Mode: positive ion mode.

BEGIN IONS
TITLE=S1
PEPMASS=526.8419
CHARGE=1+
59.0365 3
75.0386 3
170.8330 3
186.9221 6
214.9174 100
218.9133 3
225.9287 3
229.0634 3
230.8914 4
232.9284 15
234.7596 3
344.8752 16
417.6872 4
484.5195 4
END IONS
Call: Reads as inorganic or metal-containing ion. RT 1.1 min.

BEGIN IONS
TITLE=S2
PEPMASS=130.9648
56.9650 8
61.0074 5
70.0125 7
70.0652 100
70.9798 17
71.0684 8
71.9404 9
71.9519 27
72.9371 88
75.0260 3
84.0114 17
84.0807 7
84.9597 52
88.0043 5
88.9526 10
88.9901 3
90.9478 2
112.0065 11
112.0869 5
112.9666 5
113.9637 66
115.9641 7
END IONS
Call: Probably not a sample metabolite as such: calcium adduct ion, CaC3H2NONa+. A better scan would help confirm this. RT 1.1 min.

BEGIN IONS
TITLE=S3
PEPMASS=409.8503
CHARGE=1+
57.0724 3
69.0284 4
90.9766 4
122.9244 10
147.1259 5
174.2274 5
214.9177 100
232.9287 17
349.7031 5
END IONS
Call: Reads as inorganic or metal-containing ion. RT 1.2 min.

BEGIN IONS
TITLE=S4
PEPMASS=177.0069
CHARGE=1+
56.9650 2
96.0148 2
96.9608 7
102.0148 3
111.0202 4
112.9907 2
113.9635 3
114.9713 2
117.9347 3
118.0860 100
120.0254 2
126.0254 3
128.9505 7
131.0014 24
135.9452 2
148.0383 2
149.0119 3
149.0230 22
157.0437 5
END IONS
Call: Mass differences fit CH2O2 to 131.0014. RT 1.3 min.

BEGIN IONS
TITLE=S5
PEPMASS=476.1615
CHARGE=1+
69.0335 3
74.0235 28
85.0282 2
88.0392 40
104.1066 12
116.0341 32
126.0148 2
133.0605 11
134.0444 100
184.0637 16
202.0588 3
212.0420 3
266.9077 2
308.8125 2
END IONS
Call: Small ions: 116.0341 C4H6NO3+, 104.1066 C5H14NO+, 88.0392 C3H6NO2+, 74.0235 C2H4NO2+. RT 1.3 min.

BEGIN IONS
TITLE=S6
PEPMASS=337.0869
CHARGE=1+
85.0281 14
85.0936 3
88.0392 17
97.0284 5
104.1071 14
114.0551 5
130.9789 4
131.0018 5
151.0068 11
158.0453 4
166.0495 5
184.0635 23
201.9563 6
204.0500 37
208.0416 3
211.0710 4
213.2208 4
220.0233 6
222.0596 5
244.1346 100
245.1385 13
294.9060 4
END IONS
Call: Tentative composition C11H17N2O10+. A better scan would help confirm this. Much of the strong signal is not assigned to this ion. RT 1.4 min.

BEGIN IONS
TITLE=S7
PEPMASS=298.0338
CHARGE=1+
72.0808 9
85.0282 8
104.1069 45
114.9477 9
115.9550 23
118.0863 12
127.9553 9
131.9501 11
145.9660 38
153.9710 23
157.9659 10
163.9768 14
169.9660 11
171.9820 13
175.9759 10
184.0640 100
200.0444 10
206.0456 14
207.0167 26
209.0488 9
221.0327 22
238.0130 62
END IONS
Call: Mass differences fit C2H4O2 to 238.0130. Small ions: 118.0863 C5H12NO2+, 85.0282 C4H5O2+, 72.0808 C4H10N+. RT 1.4 min.

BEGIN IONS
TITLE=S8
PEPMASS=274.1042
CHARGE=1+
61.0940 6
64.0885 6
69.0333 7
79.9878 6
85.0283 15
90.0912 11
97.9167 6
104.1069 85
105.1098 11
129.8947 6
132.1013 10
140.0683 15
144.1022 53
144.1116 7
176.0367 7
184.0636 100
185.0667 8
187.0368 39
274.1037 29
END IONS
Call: Small ions: 144.1022 C7H14NO2+, 104.1069 C5H14NO+, 90.0912 C4H12NO+, 85.0283 C4H5O2+, 69.0333 C4H5O+. Possible markers: 104.1069 (choline). RT 1.4 min.

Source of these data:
Listed for the study as a whole: Aspergillaceae sp., Meruliaceae sp.
MS platform: Q Exactive Plus
Preparation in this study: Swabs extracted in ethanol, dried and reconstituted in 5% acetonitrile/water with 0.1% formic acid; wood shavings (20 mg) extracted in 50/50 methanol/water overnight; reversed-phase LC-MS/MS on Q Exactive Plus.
Extract: ethanol swab extract
Material: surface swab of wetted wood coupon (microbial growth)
Method: reverse phase LC-MS/MS, Q Exactive Plus
Data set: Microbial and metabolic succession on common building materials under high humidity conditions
Keywords: metabolomics, built environment, wood
MassIVE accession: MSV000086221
